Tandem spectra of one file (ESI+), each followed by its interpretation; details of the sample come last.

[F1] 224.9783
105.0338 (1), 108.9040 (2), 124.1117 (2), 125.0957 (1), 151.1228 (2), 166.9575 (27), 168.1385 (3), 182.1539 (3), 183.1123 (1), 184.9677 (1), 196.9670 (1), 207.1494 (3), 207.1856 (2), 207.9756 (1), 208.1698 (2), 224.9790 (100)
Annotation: No annotation. Retention 4587 s.

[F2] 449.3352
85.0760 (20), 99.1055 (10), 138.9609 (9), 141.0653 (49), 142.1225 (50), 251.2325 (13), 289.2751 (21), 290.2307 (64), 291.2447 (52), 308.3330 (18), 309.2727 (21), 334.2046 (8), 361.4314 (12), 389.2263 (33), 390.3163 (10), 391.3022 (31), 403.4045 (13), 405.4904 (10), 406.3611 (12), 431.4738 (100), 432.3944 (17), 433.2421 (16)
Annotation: By mass alone: 142.1225 C8H16NO+, 141.0653 C6H9N2O2+, 85.0760 C4H9N2+. Retention 4881 s.

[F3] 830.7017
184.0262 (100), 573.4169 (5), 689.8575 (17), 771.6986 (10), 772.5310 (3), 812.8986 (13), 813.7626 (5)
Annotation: Best ion formula, uncertain: C48H97NO7P+. This scan alone may not settle the call. Some main peaks are unassigned, so the spectrum may be mixed. Retention 4667 s.

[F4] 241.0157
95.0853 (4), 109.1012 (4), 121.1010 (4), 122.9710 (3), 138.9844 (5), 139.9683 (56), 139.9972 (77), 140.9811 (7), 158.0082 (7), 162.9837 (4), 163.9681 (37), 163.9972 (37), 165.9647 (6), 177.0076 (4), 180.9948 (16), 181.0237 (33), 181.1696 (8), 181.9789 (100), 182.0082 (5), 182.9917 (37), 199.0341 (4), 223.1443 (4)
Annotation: Likely calcium adduct ion: CaC4H13N2O5S+. Confidence 0.69. Retention 4789 s.

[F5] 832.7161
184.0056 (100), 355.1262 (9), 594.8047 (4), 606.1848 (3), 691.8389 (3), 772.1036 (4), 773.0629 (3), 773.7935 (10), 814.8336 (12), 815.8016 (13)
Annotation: Best ion formula, uncertain: C48H99NO7P+. This scan alone may not settle the call. Retention 4831 s.

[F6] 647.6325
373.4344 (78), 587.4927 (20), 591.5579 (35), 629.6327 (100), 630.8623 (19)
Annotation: Likely inorganic or metal-containing ion. Confidence 0.65. Retention 4481 s.

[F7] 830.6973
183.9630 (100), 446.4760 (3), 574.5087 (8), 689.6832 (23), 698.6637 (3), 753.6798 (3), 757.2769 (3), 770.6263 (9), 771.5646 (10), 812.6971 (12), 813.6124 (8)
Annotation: Best ion formula, uncertain: C48H97NO7P+. This scan alone may not settle the call. Retention 4791 s.

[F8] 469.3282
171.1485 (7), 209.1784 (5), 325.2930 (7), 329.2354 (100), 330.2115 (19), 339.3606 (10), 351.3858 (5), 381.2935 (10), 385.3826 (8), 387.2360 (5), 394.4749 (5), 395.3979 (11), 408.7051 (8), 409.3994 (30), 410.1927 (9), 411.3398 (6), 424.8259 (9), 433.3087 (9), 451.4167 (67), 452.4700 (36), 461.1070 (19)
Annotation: Best ion formula, uncertain: C28H46NaO4+. Another ion of the same compound would help confirm this. Retention 4680 s.

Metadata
Sample origin: Homo sapiens
Instrument: LTQ Orbitrap Velos
Method: lipidomics, positive mode
Time: 12 hours
Material: Calu-3 2B4 cells
Treatment: MERS-CoV expressing RFP infection
Study: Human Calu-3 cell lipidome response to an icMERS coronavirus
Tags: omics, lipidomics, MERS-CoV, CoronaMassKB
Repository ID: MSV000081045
